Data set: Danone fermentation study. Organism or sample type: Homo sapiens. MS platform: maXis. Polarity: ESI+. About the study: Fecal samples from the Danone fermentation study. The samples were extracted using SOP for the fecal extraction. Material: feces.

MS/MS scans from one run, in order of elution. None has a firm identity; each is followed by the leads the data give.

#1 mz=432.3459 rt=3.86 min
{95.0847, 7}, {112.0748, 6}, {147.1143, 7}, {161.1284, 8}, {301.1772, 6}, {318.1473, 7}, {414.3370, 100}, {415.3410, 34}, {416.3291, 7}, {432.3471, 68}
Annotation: Composition C27H46NO3+; not identified further.

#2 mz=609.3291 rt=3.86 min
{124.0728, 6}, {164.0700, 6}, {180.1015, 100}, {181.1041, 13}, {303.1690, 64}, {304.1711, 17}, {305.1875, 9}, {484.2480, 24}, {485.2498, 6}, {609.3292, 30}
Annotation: C33H45N4O7+; most likely C33H44N4O7 as [M+H]+. No structure assigned. Class: Tetrapyrroles and derivatives. Estimated probability 0.84.
Peaks:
164.0700 C9H10NO2+
180.1015 C10H14NO2+
303.1690 C17H23N2O3+
484.2480 C31H34NO4+
609.3292 C33H45N4O7+ (precursor)
Possible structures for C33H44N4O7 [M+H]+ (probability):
CCC1=C(C)C(Cc2[nH]c(Cc3[nH]c(CC4NC(=O)C(C)=C4CCO)c(C)c3CCC(=O)O)c(CCC(=O)O)c2C)NC1=O, p=0.30
CC=C1C(=O)NC(Cc2[nH]c(Cc3[nH]c(=CC4NC(=O)C(C)C4CC)c(=CO)c3CCC(=O)O)c(CCC(=O)O)c2C)C1C, p=0.04
CCC1C(=O)NC(Cc2[nH]c(Cc3[nH]c(C=C4NC(=O)C(C)C4CC)c(C)c3CCC(=O)O)c(CCC(=O)O)c2C)C1=CO, p=0.04
not listed, p=0.62

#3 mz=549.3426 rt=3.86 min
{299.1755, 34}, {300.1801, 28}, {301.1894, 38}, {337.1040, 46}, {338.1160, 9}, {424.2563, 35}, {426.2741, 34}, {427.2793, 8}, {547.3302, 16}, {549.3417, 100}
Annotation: C32H45N4O4+; most likely C32H44N4O4 as [M+H]+. No structure assigned. Class: Tetrapyrroles and derivatives. A better scan would help confirm this. Estimated probability 0.89.
Peaks:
299.1755 C18H23N2O2+
301.1894 C18H25N2O2+
337.1040 C18H15N3O4+•
424.2563 C25H34N3O3+
426.2741 C25H36N3O3+
549.3417 C32H45N4O4+ (precursor)

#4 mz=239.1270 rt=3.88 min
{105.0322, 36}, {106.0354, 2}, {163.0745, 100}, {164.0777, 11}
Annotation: C13H19O4+; most likely C13H18O4 as [M+H]+. No structure assigned. Class: Benzene and substituted derivatives. A better scan would help confirm this. Estimated probability 0.91.
Peaks:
105.0322 C7H5O+
163.0745 C10H11O2+ loss of C3H8O2
Possible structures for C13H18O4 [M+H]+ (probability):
1-(2-hydroxypropoxy)propan-2-yl benzoate, CC(O)COCC(C)OC(=O)c1ccccc1, p=0.17
1-(1-hydroxypropan-2-yloxy)propan-2-yl benzoate, CC(CO)OCC(C)OC(=O)c1ccccc1, p=0.08
2-(2-hydroxypropoxy)propyl benzoate, CC(O)COC(C)COC(=O)c1ccccc1, p=0.08
3-(3-hydroxypropoxy)propyl benzoate, O=C(OCCCOCCCO)c1ccccc1, p=0.05
2-(1-hydroxypropan-2-yloxy)propyl benzoate, CC(CO)OC(C)COC(=O)c1ccccc1, p=0.04
not listed, p=0.58

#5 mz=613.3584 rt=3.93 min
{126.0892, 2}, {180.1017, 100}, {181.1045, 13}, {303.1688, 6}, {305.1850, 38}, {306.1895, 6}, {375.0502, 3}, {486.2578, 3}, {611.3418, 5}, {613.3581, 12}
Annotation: C33H49N4O7+; most likely C33H48N4O7 as [M+H]+. No structure assigned. Class: Tetrapyrroles and derivatives. Estimated probability 0.70.
Peaks:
180.1017 C10H14NO2+
303.1688 C17H23N2O3+
305.1850 C17H25N2O3+
613.3581 C33H49N4O7+ (precursor)

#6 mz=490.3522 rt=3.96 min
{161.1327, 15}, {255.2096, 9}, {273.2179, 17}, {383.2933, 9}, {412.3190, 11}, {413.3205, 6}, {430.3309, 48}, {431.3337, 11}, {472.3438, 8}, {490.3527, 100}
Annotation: Composition C29H48NO5+; not identified further. A better scan would help confirm this. Estimated probability 0.91.
Peaks:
161.1327 C12H17+
255.2096 C19H27+
383.2933 C26H39O2+
412.3190 C27H42NO2+ loss of C2H6O3
430.3309 C27H44NO3+ loss of C2H4O2
490.3527 C29H48NO5+ (precursor)
Possible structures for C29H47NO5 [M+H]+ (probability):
CC(=O)OC1CC2C3CCC4C(=O)C(O)CCC4(C)C3CCC2(C)C1C(C)C1NCC(C)CC1O, p=0.11
not listed, p=0.89

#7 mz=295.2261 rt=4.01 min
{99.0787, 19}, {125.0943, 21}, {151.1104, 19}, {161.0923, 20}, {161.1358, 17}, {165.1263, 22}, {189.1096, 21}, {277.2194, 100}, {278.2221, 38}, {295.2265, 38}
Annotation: Composition C18H31O3+; not identified further.

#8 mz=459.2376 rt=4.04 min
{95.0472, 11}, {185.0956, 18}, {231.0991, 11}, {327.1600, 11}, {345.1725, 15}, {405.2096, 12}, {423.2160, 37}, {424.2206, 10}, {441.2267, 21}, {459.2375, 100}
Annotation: Ion formula probably C26H35O7+.

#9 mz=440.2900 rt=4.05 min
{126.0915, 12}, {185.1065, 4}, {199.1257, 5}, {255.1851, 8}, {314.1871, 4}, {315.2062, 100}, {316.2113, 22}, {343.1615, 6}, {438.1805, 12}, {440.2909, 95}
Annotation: C26H38N3O3+; most likely C26H37N3O3 as [M+H]+. No structure assigned. A better scan would help confirm this. Estimated probability 0.74.
Peaks:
126.0915 C7H12NO+
185.1065 C12H13N2+
255.1851 C17H23N2+
315.2062 C19H27N2O2+
440.2909 C26H38N3O3+ (precursor)

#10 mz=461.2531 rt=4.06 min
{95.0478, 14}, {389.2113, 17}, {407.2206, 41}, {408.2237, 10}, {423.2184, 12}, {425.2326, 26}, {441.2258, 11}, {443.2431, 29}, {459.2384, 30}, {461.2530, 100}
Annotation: C26H37O7+; most likely C26H36O7 as [M+H]+. No structure assigned.

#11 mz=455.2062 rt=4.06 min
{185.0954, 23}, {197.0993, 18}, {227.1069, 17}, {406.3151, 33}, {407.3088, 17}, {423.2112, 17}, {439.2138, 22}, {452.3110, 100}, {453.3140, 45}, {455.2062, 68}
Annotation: Ion formula probably C26H31O7+. Much of the strong signal is not assigned to this ion.

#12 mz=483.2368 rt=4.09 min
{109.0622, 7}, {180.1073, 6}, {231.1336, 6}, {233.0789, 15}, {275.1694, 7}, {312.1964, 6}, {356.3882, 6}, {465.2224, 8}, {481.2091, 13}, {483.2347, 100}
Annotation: Unknown.

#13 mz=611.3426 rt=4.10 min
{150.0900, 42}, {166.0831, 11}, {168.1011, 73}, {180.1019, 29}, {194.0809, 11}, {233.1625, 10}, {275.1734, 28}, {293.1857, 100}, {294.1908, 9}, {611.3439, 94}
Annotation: C33H47N4O7+; most likely C33H46N4O7 as [M+H]+. No structure assigned. Class: Tetrapyrroles and derivatives. Estimated probability 0.81.
Peaks:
150.0900 C9H12NO+
168.1011 C9H14NO2+
180.1019 C10H14NO2+
194.0809 C10H12NO3+
275.1734 C16H23N2O2+
293.1857 C16H25N2O3+
611.3439 C33H47N4O7+ (precursor)

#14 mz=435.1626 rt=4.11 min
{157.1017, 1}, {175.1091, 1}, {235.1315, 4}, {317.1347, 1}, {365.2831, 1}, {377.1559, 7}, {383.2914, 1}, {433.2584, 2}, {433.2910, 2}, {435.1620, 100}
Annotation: Ion formula probably C20H28NaO9+. A better scan would help confirm this. Estimated probability 0.79.
Peaks:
175.1091 C10H16NaO+
235.1315 C14H19O3+
317.1347 C16H22NaO5+
377.1559 C18H26NaO7+ loss of C2H2O2
435.1620 C20H28NaO9+ (precursor)

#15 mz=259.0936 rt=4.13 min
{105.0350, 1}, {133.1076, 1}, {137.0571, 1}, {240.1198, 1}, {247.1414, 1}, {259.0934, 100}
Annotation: Ion formula probably C13H16NaO4+.

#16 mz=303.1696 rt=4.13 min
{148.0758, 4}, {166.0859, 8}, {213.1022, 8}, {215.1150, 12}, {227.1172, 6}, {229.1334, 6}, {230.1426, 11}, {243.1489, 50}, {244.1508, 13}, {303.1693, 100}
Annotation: C17H23N2O3+; most likely C17H22N2O3 as [M+H]+. No structure assigned. A better scan would help confirm this. Estimated probability 0.80.
Peaks:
148.0758 C9H10NO+
166.0859 C9H12NO2+
213.1022 C13H13N2O+ loss of C4H10O2
227.1172 C14H15N2O+ loss of C3H8O2
229.1334 C14H17N2O+ loss of C3H6O2
243.1489 C15H19N2O+ loss of C2H4O2
303.1693 C17H23N2O3+ (precursor)

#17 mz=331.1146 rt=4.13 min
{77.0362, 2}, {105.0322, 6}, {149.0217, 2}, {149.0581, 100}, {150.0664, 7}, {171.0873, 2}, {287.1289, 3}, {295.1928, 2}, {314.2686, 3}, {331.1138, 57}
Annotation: Ion formula probably C16H20NaO6+. Estimated probability 0.57.
Peaks:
105.0322 C7H5O+
149.0581 C9H9O2+
331.1138 C16H20NaO6+ (precursor)

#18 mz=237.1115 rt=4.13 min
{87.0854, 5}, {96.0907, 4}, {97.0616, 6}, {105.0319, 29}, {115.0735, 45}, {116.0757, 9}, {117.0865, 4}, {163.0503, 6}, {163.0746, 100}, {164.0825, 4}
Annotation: C13H17O4+; most likely C13H16O4 as [M+H]+. No structure assigned. Class: Benzene and substituted derivatives. A better scan would help confirm this. Estimated probability 0.89.
Peaks:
163.0746 C10H11O2+ loss of C3H6O2

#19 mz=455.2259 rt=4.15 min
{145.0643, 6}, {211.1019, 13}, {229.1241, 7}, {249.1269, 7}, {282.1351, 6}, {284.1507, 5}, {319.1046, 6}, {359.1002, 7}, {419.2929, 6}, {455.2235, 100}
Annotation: Ion formula probably C21H36NaO9+. A better scan would help confirm this.

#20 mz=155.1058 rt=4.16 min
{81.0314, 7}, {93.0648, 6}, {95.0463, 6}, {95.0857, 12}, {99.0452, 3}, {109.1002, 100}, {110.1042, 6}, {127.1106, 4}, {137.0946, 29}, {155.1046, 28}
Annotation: C9H15O2+; most likely C9H14O2 as [M+H]+. No structure assigned. A better scan would help confirm this. Estimated probability 0.87.
Peaks:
95.0857 C7H11+ loss of C2H4O2
109.1002 C8H13+ loss of CH2O2
127.1106 C8H15O+ loss of CO
137.0946 C9H13O+ loss of H2O
155.1046 C9H15O2+ (precursor)
Possible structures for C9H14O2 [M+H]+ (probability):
4-methyl-2-propan-2-yl-2,3-dihydropyran-6-one, CC1=CC(=O)OC(C(C)C)C1, p=0.30
2-nonen-4-olide, CCCCCC1C=CC(=O)O1, p=0.13
2-butan-2-yl-2,3-dihydropyran-6-one, CCC(C)C1CC=CC(=O)O1, p=0.03
2-butyl-3-methyl-2H-furan-5-one, CCCCC1OC(=O)C=C1C, p=0.03
2-(3-methylcyclohexen-1-yl)acetic acid, CC1C=C(CC(=O)O)CCC1, p=0.03
not listed, p=0.48

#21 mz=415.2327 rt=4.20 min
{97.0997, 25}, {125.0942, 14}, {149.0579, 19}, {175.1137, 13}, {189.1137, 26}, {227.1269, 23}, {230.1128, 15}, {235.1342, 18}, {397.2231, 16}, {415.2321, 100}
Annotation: Composition C21H35O8+; not identified further. A better scan would help confirm this.

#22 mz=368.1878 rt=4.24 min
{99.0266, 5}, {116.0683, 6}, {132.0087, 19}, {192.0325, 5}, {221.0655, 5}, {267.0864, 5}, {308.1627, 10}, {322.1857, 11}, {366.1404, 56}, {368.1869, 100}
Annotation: Not annotated.

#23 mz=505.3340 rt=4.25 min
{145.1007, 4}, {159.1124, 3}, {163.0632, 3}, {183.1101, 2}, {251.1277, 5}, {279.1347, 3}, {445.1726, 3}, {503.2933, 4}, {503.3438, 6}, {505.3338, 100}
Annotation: Composition C24H50NaO9+; not identified further. This ion alone may not settle the call.

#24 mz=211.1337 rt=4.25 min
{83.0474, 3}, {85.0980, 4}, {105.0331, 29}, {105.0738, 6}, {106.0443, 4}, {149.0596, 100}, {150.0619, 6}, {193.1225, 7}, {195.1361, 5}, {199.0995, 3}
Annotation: Composition C12H19O3+; not identified further. A better scan would help confirm this. Estimated probability 0.92.
Peaks:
105.0331 C7H5O+
149.0596 C9H9O2+ loss of C3H10O
193.1225 C12H17O2+ loss of H2O

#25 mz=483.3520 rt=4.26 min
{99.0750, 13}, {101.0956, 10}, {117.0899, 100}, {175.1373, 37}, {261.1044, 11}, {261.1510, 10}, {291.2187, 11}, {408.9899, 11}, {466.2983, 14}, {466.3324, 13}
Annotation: [M+H]+ of C24H50O9; best candidate, uncertain: PPG (8), CC(O)COC(C)COC(C)COC(C)COC(C)COC(C)COC(C)COC(C)CO.

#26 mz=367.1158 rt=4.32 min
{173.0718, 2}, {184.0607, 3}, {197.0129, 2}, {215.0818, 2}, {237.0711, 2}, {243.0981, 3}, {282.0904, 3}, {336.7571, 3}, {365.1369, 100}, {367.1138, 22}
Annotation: Ion formula probably C19H20NaO6+. A better scan would help confirm this. Much of the strong signal is not assigned to this ion.

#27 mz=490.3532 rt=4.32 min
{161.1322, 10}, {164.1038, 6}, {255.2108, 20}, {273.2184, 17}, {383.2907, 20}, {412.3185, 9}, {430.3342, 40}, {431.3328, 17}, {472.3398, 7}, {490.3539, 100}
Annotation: By mass alone: 161.1322 C12H17+.

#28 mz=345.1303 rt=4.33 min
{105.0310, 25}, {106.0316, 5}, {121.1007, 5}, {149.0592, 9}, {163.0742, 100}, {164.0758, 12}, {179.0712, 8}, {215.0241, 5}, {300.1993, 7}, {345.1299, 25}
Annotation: Ion formula probably C17H22NaO6+. A better scan would help confirm this. Estimated probability 0.85.
Peaks:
105.0310 C5H6NaO+
121.1007 C9H13+
149.0592 C9H9O2+
163.0742 C10H11O2+
345.1299 C17H22NaO6+ (precursor)

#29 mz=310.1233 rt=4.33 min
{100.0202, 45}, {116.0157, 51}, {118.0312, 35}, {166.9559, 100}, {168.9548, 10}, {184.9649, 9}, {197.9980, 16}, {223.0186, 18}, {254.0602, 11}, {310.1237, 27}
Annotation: C12H25NO4PS+; most likely C12H24NO4PS as [M+H]+. No structure assigned. Estimated probability 0.81.
Peaks:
100.0202 C4H6NS+
116.0157 C4H6NOS+
118.0312 C4H8NOS+
166.9559 C3H4O4PS+
197.9980 C4H9NO4PS+
223.0186 C7H12O4PS+ loss of C5H13N
254.0602 C8H17NO4PS+ loss of C4H8
310.1237 C12H25NO4PS+ (precursor)

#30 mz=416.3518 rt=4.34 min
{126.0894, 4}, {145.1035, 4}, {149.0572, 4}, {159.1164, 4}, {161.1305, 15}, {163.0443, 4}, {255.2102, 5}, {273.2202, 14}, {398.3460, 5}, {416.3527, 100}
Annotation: Composition C27H46NO2+; not identified further.

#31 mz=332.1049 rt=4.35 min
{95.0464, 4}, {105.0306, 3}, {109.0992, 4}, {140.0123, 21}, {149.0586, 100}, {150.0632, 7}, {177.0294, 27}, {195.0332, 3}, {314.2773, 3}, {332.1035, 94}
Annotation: C18H19ClNO3+; most likely C18H18ClNO3 as [M+H]+. No structure assigned. A better scan would help confirm this. Estimated probability 0.73.
Peaks:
149.0586 C9H9O2+
332.1035 C18H19ClNO3+ (precursor)

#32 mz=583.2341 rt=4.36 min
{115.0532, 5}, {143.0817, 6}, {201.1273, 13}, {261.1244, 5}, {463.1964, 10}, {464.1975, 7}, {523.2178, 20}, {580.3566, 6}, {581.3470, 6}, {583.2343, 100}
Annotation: Composition C26H40NaO13+; not identified further. A better scan would help confirm this.

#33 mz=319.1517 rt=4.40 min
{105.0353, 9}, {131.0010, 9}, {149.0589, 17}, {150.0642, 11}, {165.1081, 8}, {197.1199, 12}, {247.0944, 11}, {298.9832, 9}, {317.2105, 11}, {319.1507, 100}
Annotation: Ion formula probably C16H24NaO5+. A better scan would help confirm this.

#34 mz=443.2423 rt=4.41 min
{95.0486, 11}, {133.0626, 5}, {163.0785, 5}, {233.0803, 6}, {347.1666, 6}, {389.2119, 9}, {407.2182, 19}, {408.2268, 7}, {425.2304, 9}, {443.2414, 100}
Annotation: Composition C26H35O6+; not identified further.
